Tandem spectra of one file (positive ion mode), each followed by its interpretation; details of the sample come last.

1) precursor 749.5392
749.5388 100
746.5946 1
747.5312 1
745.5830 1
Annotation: Best ion formula, uncertain: C38H78NaO12+. Another ion of the same compound would help confirm this. Observed at 458 s.

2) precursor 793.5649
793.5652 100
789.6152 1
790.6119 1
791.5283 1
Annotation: Best ion formula, uncertain: C40H82NaO13+. Another ion of the same compound would help confirm this. Observed at 458 s.

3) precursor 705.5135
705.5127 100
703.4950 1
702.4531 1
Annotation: Best ion formula, uncertain: C36H74NaO11+. Another ion of the same compound would help confirm this. Observed at 458 s.

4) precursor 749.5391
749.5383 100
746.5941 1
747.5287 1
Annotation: Best ion formula, uncertain: C38H78NaO12+. Another ion of the same compound would help confirm this. Observed at 459 s.

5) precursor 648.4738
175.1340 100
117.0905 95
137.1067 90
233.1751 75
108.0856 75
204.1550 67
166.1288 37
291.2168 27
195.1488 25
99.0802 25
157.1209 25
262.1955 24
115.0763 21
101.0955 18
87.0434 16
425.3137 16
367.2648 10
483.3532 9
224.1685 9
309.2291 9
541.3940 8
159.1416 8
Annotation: By mass alone: 137.1067 C8H13N2+, 99.0802 C6H11O+, 87.0434 C4H7O2+. Observed at 460 s.

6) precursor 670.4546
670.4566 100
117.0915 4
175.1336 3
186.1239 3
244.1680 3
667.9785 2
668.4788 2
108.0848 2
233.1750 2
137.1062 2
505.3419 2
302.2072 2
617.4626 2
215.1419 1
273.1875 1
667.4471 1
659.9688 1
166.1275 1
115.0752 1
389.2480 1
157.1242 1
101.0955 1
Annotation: By mass alone: 137.1062 C8H13N2+, 117.0915 C6H13O2+, 115.0752 C6H11O2+. Observed at 460 s.

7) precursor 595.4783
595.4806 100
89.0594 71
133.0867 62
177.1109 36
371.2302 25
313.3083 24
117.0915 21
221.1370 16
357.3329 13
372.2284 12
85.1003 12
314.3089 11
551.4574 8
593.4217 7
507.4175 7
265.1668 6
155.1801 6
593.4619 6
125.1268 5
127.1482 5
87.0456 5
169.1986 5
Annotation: By mass alone: 127.1482 C9H19+, 89.0594 C4H9O2+, 85.1003 C6H13+. Observed at 462 s.

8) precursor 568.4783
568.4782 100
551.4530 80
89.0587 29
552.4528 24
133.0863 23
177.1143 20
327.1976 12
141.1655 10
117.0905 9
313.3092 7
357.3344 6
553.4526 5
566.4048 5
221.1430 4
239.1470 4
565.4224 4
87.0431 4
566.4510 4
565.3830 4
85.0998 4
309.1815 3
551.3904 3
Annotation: Best ion formula, uncertain: C30H66NO8+. Another ion of the same compound would help confirm this. Observed at 463 s.

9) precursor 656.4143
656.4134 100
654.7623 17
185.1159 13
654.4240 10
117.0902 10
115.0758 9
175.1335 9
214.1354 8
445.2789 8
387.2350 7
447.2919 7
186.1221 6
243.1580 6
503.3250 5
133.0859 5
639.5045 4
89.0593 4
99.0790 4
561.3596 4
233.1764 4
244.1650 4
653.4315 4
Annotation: By mass alone: 133.0859 C6H13O3+, 115.0758 C6H11O2+, 89.0593 C4H9O2+. Observed at 463 s.

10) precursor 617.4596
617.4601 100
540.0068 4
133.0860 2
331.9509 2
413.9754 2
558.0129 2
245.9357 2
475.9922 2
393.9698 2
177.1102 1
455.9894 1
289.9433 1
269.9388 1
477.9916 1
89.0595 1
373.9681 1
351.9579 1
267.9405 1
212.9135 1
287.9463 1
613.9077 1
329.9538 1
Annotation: Composition C32H66NaO9+; not identified further. Another ion of the same compound would help confirm this. Observed at 464 s.

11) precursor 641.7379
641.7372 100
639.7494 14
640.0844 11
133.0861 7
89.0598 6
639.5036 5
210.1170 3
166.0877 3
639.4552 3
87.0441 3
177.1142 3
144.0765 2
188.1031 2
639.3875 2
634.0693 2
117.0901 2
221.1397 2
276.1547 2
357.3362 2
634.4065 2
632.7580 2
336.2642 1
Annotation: By mass alone: 144.0765 C5H10N3O2+, 133.0861 C6H13O3+, 89.0598 C4H9O2+, 87.0441 C4H7O2+. Observed at 464 s.

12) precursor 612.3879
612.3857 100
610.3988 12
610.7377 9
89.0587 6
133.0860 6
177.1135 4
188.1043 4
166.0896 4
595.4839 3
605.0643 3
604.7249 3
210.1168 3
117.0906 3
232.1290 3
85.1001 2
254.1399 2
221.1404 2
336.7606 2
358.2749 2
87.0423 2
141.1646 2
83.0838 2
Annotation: By mass alone: 133.0860 C6H13O3+, 117.0906 C6H13O2+, 89.0587 C4H9O2+. Observed at 466 s.

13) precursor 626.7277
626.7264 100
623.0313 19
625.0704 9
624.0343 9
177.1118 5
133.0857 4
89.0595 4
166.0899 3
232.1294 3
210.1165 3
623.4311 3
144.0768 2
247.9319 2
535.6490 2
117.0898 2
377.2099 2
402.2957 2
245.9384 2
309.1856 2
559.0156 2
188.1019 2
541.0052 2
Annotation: By mass alone: 133.0857 C6H13O3+, 89.0595 C4H9O2+. Observed at 466 s.

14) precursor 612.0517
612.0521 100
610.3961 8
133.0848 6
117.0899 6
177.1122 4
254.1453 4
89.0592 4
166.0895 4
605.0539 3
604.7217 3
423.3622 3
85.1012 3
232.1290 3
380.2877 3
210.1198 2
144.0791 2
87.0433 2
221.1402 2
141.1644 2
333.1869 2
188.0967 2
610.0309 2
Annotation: By mass alone: 89.0592 C4H9O2+, 87.0433 C4H7O2+, 85.1012 C6H13+. Observed at 467 s.

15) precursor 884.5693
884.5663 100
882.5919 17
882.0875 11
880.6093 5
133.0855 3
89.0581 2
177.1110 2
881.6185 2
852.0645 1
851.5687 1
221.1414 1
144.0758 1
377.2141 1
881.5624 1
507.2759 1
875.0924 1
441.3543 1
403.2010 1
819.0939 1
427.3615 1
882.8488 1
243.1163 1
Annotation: By mass alone: 144.0758 C5H10N3O2+, 133.0855 C6H13O3+. Observed at 468 s.

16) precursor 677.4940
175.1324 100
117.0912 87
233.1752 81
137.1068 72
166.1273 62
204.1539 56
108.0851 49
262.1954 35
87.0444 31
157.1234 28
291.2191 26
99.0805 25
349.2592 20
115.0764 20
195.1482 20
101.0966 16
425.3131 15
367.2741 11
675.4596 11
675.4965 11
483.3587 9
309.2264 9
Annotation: By mass alone: 137.1068 C8H13N2+, 117.0912 C6H13O2+, 99.0805 C6H11O+, 87.0444 C4H7O2+. Observed at 469 s.

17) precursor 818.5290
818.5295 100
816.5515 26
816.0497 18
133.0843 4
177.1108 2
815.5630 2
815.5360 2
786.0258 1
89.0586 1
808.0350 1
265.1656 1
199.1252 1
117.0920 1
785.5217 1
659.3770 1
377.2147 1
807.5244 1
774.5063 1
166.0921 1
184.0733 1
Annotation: Best ion formula, uncertain: C46H77NO9P+. A better scan would help confirm this. Observed at 471 s.

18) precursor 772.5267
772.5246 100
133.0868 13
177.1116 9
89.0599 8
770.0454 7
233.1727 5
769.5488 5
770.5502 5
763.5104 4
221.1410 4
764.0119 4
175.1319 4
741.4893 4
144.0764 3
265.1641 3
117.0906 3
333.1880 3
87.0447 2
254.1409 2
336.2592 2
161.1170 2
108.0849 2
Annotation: By mass alone: 161.1170 C8H17O3+, 144.0764 C5H10N3O2+, 117.0906 C6H13O2+, 89.0599 C4H9O2+. Observed at 472 s.

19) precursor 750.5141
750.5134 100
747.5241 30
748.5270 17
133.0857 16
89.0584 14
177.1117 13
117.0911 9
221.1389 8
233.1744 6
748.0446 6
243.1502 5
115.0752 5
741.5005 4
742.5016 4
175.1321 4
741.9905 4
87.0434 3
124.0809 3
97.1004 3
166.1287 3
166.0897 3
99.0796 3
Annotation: By mass alone: 133.0857 C6H13O3+, 117.0911 C6H13O2+, 115.0752 C6H11O2+, 97.1004 C7H13+, 87.0434 C4H7O2+. Observed at 473 s.

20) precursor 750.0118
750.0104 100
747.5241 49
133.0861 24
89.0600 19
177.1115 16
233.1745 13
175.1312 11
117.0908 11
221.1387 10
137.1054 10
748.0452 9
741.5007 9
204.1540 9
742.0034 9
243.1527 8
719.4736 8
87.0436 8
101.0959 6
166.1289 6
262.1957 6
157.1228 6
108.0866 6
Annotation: By mass alone: 133.0861 C6H13O3+, 117.0908 C6H13O2+, 101.0959 C6H13O+, 89.0600 C4H9O2+, 87.0436 C4H7O2+. Observed at 474 s.

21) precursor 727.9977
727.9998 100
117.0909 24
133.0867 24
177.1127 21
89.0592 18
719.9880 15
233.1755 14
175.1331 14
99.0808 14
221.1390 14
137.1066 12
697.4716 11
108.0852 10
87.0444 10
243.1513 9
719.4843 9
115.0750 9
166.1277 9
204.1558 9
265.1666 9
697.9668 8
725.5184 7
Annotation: By mass alone: 137.1066 C8H13N2+, 117.0909 C6H13O2+, 115.0750 C6H11O2+, 99.0808 C6H11O+, 89.0592 C4H9O2+, 87.0444 C4H7O2+. Observed at 475 s.

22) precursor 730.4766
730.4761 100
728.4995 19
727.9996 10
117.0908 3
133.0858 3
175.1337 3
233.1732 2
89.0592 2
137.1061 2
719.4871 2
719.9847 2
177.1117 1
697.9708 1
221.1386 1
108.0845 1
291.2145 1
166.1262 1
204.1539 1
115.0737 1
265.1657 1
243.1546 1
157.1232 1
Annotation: By mass alone: 133.0858 C6H13O3+, 117.0908 C6H13O2+, 89.0592 C4H9O2+. Observed at 475 s.
